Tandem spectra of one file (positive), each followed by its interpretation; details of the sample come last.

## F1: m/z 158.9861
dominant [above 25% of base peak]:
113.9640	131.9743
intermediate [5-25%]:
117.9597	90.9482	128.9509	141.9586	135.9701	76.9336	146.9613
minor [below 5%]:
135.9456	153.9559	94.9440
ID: Reads as inorganic or metal-containing ion. (p = 0.80). It comes off at 7.9 min.

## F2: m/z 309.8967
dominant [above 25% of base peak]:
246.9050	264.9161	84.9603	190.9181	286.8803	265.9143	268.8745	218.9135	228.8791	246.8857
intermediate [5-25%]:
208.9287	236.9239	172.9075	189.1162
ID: Reads as inorganic or metal-containing ion. (p = 0.80). It comes off at 7.9 min.

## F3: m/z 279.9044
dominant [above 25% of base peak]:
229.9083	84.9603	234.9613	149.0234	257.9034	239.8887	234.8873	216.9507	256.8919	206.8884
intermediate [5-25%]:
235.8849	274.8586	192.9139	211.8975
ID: Reads as inorganic or metal-containing ion. (p = 0.80). It comes off at 7.9 min.

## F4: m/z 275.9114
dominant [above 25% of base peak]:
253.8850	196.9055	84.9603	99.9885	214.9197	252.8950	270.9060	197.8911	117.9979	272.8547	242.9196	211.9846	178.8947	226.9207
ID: Reads as inorganic or metal-containing ion. (p = 0.80). It comes off at 7.9 min.

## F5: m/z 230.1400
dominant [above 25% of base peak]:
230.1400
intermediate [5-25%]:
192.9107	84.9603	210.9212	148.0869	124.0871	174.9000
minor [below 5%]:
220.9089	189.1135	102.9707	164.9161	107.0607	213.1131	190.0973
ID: Tentative composition C12H16N5+. It comes off at 7.9 min.

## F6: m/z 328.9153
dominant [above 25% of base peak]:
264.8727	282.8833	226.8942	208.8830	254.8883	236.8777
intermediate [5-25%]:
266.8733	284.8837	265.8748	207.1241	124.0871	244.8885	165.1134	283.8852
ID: Reads as inorganic or metal-containing ion. (p = 0.80). It comes off at 7.9 min.

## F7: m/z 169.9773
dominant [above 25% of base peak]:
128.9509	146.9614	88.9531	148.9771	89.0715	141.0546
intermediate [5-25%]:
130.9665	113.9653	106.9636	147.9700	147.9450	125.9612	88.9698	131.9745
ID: Reads as inorganic or metal-containing ion. (p = 0.80). It comes off at 7.9 min.

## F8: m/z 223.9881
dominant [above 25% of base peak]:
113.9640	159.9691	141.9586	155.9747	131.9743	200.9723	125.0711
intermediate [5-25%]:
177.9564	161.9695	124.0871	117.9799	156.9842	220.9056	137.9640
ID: Reads as inorganic or metal-containing ion. (p = 0.80). It comes off at 7.9 min.

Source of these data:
Source given for the study: environmental samples
Instrument: Q-Exactive
Preparation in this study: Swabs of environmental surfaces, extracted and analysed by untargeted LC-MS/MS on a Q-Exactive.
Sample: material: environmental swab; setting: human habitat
Dataset: MS Human Habitat Group 2
